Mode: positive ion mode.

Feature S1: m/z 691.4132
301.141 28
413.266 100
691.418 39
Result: Ion formula probably C40H60NaO8+. A better scan would help confirm this. RT 264 s.
Fragment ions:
- 301.141 C16H22NaO4+
- 413.266 C24H38NaO4+
- 691.418 C40H60NaO8+ (precursor)

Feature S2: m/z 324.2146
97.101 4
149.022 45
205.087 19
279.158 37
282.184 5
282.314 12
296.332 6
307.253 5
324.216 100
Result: Ion formula probably C18H30NO4+. A better scan would help confirm this. RT 265 s.

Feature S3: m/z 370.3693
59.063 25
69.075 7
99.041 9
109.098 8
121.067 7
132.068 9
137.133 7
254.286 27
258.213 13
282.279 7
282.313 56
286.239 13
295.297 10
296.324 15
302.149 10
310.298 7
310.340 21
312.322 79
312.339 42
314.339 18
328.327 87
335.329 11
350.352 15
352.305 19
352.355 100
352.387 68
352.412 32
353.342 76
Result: Fragments with one fitting formula: 137.133 C10H17+. No formula scored well. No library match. RT 268 s.

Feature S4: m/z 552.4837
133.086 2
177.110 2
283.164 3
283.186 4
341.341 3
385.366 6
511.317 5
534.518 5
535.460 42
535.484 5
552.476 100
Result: Mass differences fit NH3 to 535.460. Fragments with one fitting formula: 133.086 C6H13O3+. No formula scored well. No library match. RT 268 s.

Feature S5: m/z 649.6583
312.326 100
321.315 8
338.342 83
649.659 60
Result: Ion formula probably C42H85N2O2+. RT 268 s.
Fragment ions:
- 312.326 C20H42NO+
- 321.315 C22H41O+
- 338.342 C22H44NO+
- 649.659 C42H85N2O2+ (precursor)

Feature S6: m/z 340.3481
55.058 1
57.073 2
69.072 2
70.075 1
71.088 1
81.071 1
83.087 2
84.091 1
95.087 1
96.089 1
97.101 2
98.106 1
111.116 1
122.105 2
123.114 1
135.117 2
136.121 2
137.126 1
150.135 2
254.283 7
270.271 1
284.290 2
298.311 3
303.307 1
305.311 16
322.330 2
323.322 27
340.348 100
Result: Mass differences fit NH3 to 323.322. Fragments with one fitting formula: 135.117 C10H15+, 97.101 C7H13+. No formula scored well. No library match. RT 270 s.

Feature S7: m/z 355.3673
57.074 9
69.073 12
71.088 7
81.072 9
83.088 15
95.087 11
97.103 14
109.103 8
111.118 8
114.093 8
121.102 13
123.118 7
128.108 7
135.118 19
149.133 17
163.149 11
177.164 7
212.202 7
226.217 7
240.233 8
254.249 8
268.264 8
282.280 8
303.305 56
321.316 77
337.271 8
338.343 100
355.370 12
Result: Ion formula probably C22H47N2O+. Much of the strong signal is not assigned to this ion. RT 271 s.

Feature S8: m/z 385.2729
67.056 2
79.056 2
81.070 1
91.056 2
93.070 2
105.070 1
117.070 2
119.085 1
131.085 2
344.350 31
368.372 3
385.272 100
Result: Fragments with one fitting formula: 117.070 C9H9+, 93.070 C7H9+. No formula scored well. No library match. RT 273 s.

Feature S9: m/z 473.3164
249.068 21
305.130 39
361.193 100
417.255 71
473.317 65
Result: Ion formula probably C29H46O3P+. Likely class: Benzene and substituted derivatives. RT 275 s.
Ranked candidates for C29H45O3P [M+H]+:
- CC(C)(C)c1ccc(OP(C)(=O)Oc2ccc(C(C)(C)C)cc2C(C)(C)C)c(C(C)(C)C)c1 (0.30)
- bis(2,4-ditert-butylphenyl) methyl phosphite, COP(Oc1ccc(C(C)(C)C)cc1C(C)(C)C)Oc1ccc(C(C)(C)C)cc1C(C)(C)C (0.11)
- Cc1cc(C(C)(C)C)c(OP(O)Oc2ccc(C(C)(C)C)cc2C(C)(C)C)c(C(C)(C)C)c1 (0.04)
- Cc1cc(C(C)(C)C)cc(C(C)(C)C)c1OP(O)Oc1ccc(C(C)(C)C)cc1C(C)(C)C (0.03)
- something else (0.52)
Fragment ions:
- 249.068 C13H14O3P+
- 305.130 C17H22O3P+
- 361.193 C21H30O3P+
- 417.255 C25H38O3P+ (C4H8 lost)
- 473.317 C29H46O3P+ (precursor)

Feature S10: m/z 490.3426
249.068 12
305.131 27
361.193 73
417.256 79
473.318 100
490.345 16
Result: Ion formula probably C29H49NO3P+. Likely class: Benzene and substituted derivatives. RT 275 s.
Ranked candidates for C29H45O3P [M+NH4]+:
- bis(2,4-ditert-butylphenyl) methyl phosphite, COP(Oc1ccc(C(C)(C)C)cc1C(C)(C)C)Oc1ccc(C(C)(C)C)cc1C(C)(C)C (0.30)
- CC(C)(C)c1ccc(OP(C)(=O)Oc2ccc(C(C)(C)C)cc2C(C)(C)C)c(C(C)(C)C)c1 (0.11)
- something else (0.59)
Fragment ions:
- 249.068 C13H14O3P+
- 305.131 C17H22O3P+
- 361.193 C21H30O3P+
- 417.256 C25H38O3P+ (C4H11N lost)
- 473.318 C29H46O3P+ (NH3 lost)
- 490.345 C29H49NO3P+ (precursor)

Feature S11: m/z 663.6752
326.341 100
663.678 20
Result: Formula candidates: C43H87N2O2+ (score 0.46, explains 54%). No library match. RT 278 s.

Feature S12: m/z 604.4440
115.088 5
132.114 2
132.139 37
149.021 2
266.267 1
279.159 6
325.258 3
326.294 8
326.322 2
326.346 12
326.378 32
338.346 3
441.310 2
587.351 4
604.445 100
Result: Fragments with one fitting formula: 132.139 C7H18NO+, 132.114 C5H14N3O+, 115.088 C5H11N2O+. No formula scored well. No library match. RT 281 s.

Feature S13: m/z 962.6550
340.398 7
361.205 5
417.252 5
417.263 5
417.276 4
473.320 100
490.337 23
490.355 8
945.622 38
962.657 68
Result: Ion formula probably C58H94NO6P2+. Likely class: Benzene and substituted derivatives. Another ion of the same compound would help confirm this. RT 282 s.
Fragment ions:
- 361.205 C18H35O3P2+
- 962.657 C58H94NO6P2+ (precursor)

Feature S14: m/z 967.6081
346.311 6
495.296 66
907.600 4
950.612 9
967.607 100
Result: Ion formula probably C58H90NaO6P2+. Likely class: Benzene and substituted derivatives. Another ion of the same compound would help confirm this. RT 282 s.
Fragment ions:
- 950.612 C58H89NaO5P2+•
- 967.607 C58H90NaO6P2+ (precursor)

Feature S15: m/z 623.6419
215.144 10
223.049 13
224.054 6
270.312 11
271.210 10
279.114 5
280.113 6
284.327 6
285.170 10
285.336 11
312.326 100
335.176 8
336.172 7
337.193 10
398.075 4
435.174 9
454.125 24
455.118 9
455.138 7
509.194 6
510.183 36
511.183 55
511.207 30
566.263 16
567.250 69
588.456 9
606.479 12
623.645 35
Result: Ion formula probably C40H83N2O2+. A better scan would help confirm this. RT 284 s.

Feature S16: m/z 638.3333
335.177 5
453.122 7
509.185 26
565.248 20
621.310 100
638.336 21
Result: Ion formula probably C33H54NO7P2+. RT 284 s.
Ranked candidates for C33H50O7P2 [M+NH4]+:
- CC(C)(C)c1ccc(OP2OCC3(CO2)COP(=O)(Oc2ccc(C(C)(C)C)cc2C(C)(C)C)OC3)c(C(C)(C)C)c1 (0.39)
- something else (0.61)
Fragment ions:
- 453.122 C21H27O7P2+
- 509.185 C25H35O7P2+
- 565.248 C29H43O7P2+ (C4H11N lost)
- 621.310 C33H51O7P2+ (NH3 lost)
- 638.336 C33H54NO7P2+ (precursor)

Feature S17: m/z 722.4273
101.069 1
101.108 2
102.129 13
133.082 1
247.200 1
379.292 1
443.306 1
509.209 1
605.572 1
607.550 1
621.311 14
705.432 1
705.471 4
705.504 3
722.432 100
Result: Fragments with one fitting formula: 102.129 C6H16N+, 101.108 C5H13N2+. No formula scored well. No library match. RT 286 s.

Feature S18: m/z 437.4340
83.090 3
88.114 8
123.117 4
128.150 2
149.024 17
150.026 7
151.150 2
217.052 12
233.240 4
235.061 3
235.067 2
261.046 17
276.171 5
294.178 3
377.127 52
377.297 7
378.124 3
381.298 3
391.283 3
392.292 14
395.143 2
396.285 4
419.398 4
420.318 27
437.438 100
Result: Ion formula probably C29H57O2+. Another ion of the same compound would help confirm this. RT 288 s.

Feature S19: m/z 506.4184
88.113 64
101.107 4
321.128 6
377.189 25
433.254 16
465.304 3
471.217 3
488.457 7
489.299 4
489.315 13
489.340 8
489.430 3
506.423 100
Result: Fragments with one fitting formula: 101.107 C5H13N2+, 88.113 C5H14N+. No formula scored well. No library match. RT 289 s.

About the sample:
Organism or sample type: Mus musculus
Run details: time: 24 weeks of age; treatment: high-fat diet plus streptozotocin, diet reversed to control; strain: C57BL/6; material: dorsal root ganglia
Dataset: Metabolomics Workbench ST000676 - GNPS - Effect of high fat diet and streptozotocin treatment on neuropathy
